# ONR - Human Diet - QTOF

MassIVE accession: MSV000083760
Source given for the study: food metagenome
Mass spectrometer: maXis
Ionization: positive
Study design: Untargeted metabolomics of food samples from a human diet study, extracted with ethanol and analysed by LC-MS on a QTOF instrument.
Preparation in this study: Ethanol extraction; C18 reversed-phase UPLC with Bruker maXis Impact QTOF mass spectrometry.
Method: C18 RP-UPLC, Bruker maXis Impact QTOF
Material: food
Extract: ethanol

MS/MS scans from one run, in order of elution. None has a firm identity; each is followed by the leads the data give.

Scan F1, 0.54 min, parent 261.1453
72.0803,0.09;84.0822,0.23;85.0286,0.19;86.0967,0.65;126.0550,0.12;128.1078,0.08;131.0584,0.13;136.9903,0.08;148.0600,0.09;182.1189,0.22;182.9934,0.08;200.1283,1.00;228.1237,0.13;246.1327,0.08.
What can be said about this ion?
Ion C11H21N2O5+, likely [M+H]+ of C11H20N2O5; structure open. Likely class: Carboxylic acids and derivatives.
Fragment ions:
- 72.0803: C4H10N+ loss of C7H11NO5
- 85.0286: C4H5O2+ loss of C7H16N2O3
- 86.0967: C5H12N+ loss of C6H9NO5
- 126.0550: C6H8NO2+ loss of C5H13NO3
- 128.1078: C7H14NO+ loss of C4H7NO4
- 148.0600: C5H10NO4+ loss of C6H11NO
- 200.1283: C10H18NO3+ loss of CH3NO2

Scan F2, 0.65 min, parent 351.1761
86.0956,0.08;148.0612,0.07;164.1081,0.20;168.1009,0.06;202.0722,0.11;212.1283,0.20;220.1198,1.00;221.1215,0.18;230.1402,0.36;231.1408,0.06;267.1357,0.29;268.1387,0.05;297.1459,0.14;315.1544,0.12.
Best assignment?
Ion formula C14H27N2O8+; adduct and structure open. A better scan would help confirm this.

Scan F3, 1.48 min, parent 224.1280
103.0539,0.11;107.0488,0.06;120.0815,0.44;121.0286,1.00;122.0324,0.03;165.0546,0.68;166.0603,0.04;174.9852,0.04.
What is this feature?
Ion C12H18NO3+, likely [M]+ of C12H18NO3; structure open. Likely class: Benzene and substituted derivatives.
Fragment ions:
- 103.0539: C8H7+ loss of C4H11NO3
- 107.0488: C7H7O+ loss of C5H11NO2
- 120.0815: C8H10N+ loss of C4H8O3
- 121.0286: C7H5O2+ loss of C5H13NO
- 165.0546: C9H9O3+ loss of C3H9N
Chance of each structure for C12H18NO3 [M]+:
- 26% 4-Hydroxybenzoylcholine, C[N+](C)(C)CCOC(=O)c1ccc(O)cc1
- 74% not listed

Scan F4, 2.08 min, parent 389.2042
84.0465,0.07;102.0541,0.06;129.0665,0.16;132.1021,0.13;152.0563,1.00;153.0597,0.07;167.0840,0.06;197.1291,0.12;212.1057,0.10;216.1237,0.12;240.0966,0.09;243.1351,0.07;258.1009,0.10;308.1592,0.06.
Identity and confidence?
Low-mass fragments fit 132.1021 C6H14NO2+, 129.0665 C5H9N2O2+.

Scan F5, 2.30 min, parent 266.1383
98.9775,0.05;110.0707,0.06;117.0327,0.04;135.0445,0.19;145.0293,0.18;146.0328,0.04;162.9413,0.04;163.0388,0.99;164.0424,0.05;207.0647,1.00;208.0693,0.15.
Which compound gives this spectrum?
[M]+ of C14H20NO4; best candidate, uncertain: Caffeoylcholine, C[N+](C)(C)CCOC(=O)C=Cc1ccc(O)c(O)c1. Likely class: Cinnamic acids and derivatives.
Fragment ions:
- 117.0327: C8H5O+ loss of C6H15NO3
- 135.0445: C8H7O2+ loss of C6H13NO2
- 145.0293: C9H5O2+ loss of C5H15NO2
- 163.0388: C9H7O3+ loss of C5H13NO
- 207.0647: C11H11O4+ loss of C3H9N
Chance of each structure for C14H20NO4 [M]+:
- 69% Caffeoylcholine, C[N+](C)(C)CCOC(=O)C=Cc1ccc(O)c(O)c1
- 31% not listed

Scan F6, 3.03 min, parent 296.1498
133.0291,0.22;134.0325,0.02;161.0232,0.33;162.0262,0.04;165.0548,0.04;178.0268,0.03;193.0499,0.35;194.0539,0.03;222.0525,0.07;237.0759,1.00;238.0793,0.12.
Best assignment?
[M]+ of C15H22NO5; best candidate, uncertain: COc1cc(C=CC(=O)OCC[N+](C)(C)C)cc(O)c1O. Likely class: Cinnamic acids and derivatives.
Fragment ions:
- 133.0291: C8H5O2+ loss of C7H17NO3
- 161.0232: C9H5O3+ loss of C6H17NO2
- 165.0548: C9H9O3+ loss of C6H13NO2
- 193.0499: C10H9O4+ loss of C5H13NO
- 237.0759: C12H13O5+ loss of C3H9N
Chance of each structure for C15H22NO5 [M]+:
- 68% COc1cc(C=CC(=O)OCC[N+](C)(C)C)cc(O)c1O
- 32% not listed

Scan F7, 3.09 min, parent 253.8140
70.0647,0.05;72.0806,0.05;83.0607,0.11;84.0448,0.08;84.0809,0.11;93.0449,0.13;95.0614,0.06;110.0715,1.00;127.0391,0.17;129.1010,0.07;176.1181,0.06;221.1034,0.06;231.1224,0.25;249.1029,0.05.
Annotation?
Unknown.

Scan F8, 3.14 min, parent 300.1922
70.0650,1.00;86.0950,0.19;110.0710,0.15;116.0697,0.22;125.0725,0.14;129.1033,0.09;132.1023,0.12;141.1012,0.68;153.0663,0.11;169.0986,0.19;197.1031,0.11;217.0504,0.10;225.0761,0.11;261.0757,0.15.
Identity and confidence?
Ion C14H26N3O4+, likely [M+H]+ of C14H25N3O4; structure open.
